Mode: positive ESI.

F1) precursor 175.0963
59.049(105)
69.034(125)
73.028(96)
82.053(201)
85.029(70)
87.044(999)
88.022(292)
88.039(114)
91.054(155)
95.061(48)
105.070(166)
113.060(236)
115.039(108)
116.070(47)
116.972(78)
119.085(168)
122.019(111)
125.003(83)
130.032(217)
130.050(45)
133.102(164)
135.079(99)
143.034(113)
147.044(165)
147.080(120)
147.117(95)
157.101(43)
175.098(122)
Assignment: Tentative composition C8H15O4+. Elutes at 0.1 min.

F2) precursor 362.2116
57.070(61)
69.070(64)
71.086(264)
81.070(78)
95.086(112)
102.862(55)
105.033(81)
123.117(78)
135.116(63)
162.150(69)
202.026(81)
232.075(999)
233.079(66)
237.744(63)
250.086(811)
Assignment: [M+H]+ of C24H27NO2, probably Octocrylene, CCCCC(CC)COC(=O)C(C#N)=C(c1ccccc1)c1ccccc1. Likely class: Benzene and substituted derivatives. Elutes at 0.2 min.
Ranked candidates for C24H27NO2 [M+H]+: Octocrylene, CCCCC(CC)COC(=O)C(C#N)=C(c1ccccc1)c1ccccc1 (78%); something else (22%)
Annotated peaks: m/z 57.070 C4H9+ (piece *CCCC); m/z 69.070 C5H9+; m/z 71.086 C5H11+; m/z 81.070 C6H9+; m/z 95.086 C7H11+; m/z 105.033 C7H5O+; m/z 123.117 C9H15+; m/z 135.116 C10H15+; m/z 232.075 C16H10NO+ (piece *C(=O)C(C#N)=C(c1ccccc1)c1ccccc1); m/z 250.086 C16H12NO2+ (piece *OC(=O)C(C#N)=C(c1ccccc1)c1ccccc1)

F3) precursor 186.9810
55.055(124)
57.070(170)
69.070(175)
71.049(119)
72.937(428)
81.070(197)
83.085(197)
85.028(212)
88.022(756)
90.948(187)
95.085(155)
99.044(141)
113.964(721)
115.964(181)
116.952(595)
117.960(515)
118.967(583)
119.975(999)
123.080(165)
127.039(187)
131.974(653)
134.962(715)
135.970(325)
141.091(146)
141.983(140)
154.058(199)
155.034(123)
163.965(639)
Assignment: Reads as inorganic or metal-containing ion. Elutes at 0.2 min.

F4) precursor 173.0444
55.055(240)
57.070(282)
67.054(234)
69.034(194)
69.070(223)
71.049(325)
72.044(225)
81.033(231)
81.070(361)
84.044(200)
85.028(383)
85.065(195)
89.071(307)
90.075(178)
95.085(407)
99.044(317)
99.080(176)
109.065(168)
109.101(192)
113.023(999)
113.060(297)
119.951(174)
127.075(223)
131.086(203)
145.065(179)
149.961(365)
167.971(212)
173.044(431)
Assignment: Tentative composition C7H9O5+. Elutes at 0.2 min.
Annotated peaks: m/z 55.055 C4H7+ loss of C3H2O5; m/z 57.070 C4H9+ loss of C3O5; m/z 67.054 C5H7+ loss of C2H2O5; m/z 69.034 C4H5O+ loss of C3H4O4; m/z 71.049 C4H7O+ loss of C3H2O4; m/z 81.033 C5H5O+ loss of C2H4O4; m/z 85.028 C4H5O2+ loss of C3H4O3; m/z 85.065 C5H9O+ loss of C2O4; m/z 99.044 C5H7O2+ loss of C2H2O3; m/z 113.023 C5H5O3+ loss of C2H4O2; m/z 173.044 precursor

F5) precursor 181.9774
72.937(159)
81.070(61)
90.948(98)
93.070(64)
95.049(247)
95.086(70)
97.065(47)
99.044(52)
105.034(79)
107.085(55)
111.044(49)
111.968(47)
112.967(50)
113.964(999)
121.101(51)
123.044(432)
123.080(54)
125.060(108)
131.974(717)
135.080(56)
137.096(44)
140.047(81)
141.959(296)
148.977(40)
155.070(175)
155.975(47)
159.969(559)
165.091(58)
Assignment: Reads as iron adduct ion (FeC5H6N2O2+). Elutes at 0.2 min.

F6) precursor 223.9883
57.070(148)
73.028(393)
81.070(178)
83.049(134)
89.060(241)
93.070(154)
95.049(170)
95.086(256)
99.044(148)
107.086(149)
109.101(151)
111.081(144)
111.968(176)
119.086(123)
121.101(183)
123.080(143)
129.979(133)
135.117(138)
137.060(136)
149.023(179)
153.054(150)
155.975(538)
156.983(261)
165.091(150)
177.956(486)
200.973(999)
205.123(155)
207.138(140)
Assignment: Reads as inorganic or metal-containing ion. This scan alone may not settle the call. Elutes at 0.2 min.

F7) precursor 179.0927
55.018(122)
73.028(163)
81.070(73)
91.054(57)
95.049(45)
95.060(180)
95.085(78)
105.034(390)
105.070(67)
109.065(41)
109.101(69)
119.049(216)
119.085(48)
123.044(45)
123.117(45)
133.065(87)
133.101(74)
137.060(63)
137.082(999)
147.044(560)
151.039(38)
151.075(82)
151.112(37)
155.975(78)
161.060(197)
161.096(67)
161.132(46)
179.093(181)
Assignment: C8H11N4O+; most likely C8H10N4O as [M+H]+. No structure assigned. This scan alone may not settle the call. Elutes at 0.2 min.
Annotated peaks: m/z 55.018 C3H3O+ loss of C5H8N4; m/z 81.070 C6H9+ loss of C2H2N4O; m/z 95.049 C6H7O+ loss of C2H4N4; m/z 95.060 C5H7N2+ loss of C3H4N2O; m/z 137.082 C6H9N4+ loss of C2H2O; m/z 179.093 precursor

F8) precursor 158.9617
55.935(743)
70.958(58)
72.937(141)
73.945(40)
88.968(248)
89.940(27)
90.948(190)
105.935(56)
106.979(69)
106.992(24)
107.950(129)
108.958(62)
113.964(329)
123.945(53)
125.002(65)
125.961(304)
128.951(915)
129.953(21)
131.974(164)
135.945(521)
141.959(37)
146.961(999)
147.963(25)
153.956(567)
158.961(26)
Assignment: Reads as inorganic or metal-containing ion. Elutes at 0.2 min.

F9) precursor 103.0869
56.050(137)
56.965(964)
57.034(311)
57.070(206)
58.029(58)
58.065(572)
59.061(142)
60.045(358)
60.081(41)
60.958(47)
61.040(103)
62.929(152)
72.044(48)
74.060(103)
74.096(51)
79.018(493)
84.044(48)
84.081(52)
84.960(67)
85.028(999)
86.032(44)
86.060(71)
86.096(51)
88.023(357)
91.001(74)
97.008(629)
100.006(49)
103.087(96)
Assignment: Tentative composition C4H11N2O+. The call may need more than this one scan. Elutes at 0.2 min.

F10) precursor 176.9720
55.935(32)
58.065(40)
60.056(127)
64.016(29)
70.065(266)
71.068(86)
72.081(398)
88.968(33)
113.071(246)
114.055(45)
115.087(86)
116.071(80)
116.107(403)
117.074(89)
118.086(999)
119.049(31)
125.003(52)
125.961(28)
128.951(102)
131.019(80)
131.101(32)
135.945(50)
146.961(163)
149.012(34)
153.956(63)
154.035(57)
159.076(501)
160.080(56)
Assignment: Reads as iron adduct ion (FeC3H7NO4+). This scan alone may not settle the call. Elutes at 0.2 min.

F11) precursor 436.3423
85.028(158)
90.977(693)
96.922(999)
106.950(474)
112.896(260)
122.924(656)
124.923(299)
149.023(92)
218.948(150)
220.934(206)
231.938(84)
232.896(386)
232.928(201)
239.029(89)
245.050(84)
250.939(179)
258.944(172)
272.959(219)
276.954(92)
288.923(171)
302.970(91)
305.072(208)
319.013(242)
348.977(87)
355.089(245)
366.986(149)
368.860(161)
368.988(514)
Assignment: Tentative composition C26H46NO4+. Much of the strong signal is not assigned to this ion. Elutes at 0.2 min.

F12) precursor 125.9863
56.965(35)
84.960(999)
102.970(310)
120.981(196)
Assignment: Reads as calcium adduct ion (CaC3H4NO2+). Elutes at 0.2 min.

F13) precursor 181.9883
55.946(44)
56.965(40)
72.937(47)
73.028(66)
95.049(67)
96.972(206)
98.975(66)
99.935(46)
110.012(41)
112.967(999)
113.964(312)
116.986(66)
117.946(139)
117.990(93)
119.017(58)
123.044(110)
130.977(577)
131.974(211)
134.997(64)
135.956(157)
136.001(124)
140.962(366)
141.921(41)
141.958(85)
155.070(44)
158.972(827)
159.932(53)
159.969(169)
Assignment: Reads as inorganic or metal-containing ion. This scan alone may not settle the call. Elutes at 0.2 min.

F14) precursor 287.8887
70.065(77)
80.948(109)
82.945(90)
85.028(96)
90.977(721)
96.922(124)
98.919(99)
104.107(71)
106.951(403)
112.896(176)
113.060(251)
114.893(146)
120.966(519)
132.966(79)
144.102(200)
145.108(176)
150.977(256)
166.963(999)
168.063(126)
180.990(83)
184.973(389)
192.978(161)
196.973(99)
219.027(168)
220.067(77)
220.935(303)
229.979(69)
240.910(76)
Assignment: Reads as inorganic or metal-containing ion. Elutes at 0.2 min.

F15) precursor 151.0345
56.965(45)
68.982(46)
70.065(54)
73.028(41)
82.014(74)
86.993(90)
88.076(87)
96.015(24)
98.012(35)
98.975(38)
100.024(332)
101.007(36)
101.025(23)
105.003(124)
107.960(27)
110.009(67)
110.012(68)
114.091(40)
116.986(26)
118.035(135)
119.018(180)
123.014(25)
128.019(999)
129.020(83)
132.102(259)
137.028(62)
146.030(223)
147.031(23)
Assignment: Reads as magnesium adduct ion (MgC5H7N2O2+). Elutes at 0.3 min.

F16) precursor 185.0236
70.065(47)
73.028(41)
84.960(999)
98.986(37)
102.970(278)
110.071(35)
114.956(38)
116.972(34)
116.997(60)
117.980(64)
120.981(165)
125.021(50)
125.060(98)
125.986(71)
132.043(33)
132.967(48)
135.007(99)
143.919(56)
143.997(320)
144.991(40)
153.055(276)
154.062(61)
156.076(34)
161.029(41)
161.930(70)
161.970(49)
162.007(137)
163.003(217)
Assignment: Reads as calcium adduct ion (CaC5H9N2O3+). Elutes at 0.3 min.

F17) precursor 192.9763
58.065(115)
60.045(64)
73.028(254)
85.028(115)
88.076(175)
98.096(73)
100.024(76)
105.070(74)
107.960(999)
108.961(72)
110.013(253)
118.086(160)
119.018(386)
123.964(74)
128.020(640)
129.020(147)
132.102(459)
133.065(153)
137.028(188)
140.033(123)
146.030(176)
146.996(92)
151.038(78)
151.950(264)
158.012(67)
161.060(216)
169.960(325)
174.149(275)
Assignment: Not annotated. Elutes at 0.3 min.

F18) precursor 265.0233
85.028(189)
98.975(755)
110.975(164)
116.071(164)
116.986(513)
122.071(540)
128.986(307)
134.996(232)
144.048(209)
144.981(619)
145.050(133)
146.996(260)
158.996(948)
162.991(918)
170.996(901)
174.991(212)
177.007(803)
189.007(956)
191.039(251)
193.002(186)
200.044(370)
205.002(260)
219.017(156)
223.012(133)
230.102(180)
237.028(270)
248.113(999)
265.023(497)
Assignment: Reads as calcium adduct ion (CaC7H13O8+). This scan alone may not settle the call. Elutes at 0.3 min.

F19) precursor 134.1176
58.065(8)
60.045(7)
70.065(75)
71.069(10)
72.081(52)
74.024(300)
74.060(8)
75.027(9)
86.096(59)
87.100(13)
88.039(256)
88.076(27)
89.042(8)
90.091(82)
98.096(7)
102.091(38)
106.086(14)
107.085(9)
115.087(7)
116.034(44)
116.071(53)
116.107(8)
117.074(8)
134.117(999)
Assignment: Tentative composition C6H16NO2+. Elutes at 0.3 min.

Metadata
Acquired on: Q Exactive
Method: C18 positive ESI Q Exactive Plus
Run type: pooled QC
Study: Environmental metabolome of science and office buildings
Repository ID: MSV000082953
